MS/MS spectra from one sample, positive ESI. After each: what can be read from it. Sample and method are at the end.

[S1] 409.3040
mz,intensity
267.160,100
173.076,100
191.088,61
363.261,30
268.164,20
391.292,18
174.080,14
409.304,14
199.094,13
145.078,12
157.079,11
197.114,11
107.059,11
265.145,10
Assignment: Neutral losses: H2O to 391.292, C2H6O to 363.261. Eluted at 349 s.

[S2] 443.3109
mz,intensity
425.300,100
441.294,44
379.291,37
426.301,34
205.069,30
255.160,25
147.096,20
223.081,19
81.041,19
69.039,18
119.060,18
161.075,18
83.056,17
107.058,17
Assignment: Neutral losses: H2O to 425.300. By mass alone: 119.060 C7H7N2+. Eluted at 350 s.

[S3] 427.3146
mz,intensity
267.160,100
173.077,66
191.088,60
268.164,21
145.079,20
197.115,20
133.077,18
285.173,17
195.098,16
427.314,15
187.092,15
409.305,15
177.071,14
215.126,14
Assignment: Neutral losses: H2O to 409.305. Eluted at 351 s.

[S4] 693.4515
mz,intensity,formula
693.450,100,precursor
595.471,96,C39H63O4+
596.475,47,
521.433,17,
539.444,16,
597.477,9,
613.484,8,C39H65O5+
540.447,7,
522.438,6,
599.503,5,
614.484,5,
675.439,4,
154.989,3,
503.421,3,
Assignment: Ion C39H66O8P+, likely [M+H]+ of C39H65O8P; structure open. A better scan would help confirm this. Eluted at 353 s.

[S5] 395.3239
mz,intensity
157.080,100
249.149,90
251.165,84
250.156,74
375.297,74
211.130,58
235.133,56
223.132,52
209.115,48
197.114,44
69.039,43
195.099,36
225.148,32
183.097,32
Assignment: Not annotated. Eluted at 354 s.

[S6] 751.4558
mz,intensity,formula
617.454,100,
715.433,67,
618.456,50,
716.436,31,
595.471,31,C37H64NaO4+
596.476,14,
635.464,13,
120.942,11,
619.460,11,
717.438,7,
437.200,5,
636.467,5,
317.238,5,
749.486,4,
Assignment: Best ion formula, uncertain: C39H69NaO10P+. Another ion of the same compound would help confirm this. Eluted at 355 s.

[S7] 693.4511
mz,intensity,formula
595.472,100,C39H63O4+
693.450,97,precursor
596.475,48,
539.445,21,
521.432,19,
613.483,11,C39H65O5+
597.480,9,
540.448,8,
522.435,7,
614.488,5,
154.989,5,C6H4O3P+
675.439,5,C39H64O7P+
577.461,4,
599.503,4,
Assignment: Ion C39H66O8P+, likely [M+H]+ of C39H65O8P; structure open. A better scan would help confirm this. Eluted at 359 s.

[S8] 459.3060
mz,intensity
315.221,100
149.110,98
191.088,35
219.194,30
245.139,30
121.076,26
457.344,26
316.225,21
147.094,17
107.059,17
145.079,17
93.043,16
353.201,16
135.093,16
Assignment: By mass alone: 121.076 C7H9N2+. Eluted at 359 s.

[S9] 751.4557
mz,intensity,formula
617.454,100,
633.449,98,
715.434,55,
731.429,45,
618.458,42,
634.453,41,
595.472,26,C37H64NaO4+
716.436,22,
635.462,20,
732.431,18,
596.476,14,C37H65NaO4+•
651.460,14,
120.941,13,
749.522,10,
Assignment: Best ion formula, uncertain: C39H69NaO10P+. Another ion of the same compound would help confirm this. Eluted at 359 s.

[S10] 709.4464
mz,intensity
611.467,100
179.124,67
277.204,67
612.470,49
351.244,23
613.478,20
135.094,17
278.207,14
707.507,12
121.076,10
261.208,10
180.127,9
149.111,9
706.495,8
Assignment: Neutral losses: H3PO4 to 611.467. By mass alone: 121.076 C7H9N2+. Eluted at 360 s.

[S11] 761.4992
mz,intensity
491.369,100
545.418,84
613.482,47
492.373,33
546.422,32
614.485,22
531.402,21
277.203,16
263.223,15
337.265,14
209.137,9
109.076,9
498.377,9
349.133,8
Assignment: By mass alone: 109.076 C6H9N2+. Eluted at 368 s.

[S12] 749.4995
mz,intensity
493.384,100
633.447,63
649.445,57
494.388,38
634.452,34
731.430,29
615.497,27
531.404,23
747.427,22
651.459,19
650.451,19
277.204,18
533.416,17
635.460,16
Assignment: Not annotated. Eluted at 369 s.

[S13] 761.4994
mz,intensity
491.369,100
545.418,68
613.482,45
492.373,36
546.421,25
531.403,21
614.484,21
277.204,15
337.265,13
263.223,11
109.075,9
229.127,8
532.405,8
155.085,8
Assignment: By mass alone: 155.085 C12H11+, 109.075 C6H9N2+. Eluted at 370 s.

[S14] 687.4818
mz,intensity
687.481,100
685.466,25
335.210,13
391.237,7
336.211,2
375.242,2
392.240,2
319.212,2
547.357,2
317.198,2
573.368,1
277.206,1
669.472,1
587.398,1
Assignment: No annotation. Eluted at 372 s.

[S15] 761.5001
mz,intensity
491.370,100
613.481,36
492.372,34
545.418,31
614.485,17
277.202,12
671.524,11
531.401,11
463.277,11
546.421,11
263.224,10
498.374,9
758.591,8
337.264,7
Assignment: No annotation. Eluted at 373 s.

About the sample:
Organism or sample type: Ramaria formosa
Instrument: impact HD
Study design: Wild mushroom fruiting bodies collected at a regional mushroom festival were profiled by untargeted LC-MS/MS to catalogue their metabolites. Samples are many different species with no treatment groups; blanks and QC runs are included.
This injection: setting: wild collected, mushroom festival, rural; material: mushroom fruiting body tissue; extract: methanol
Study: Mount Pisgah Mushrooms 2019 Samples
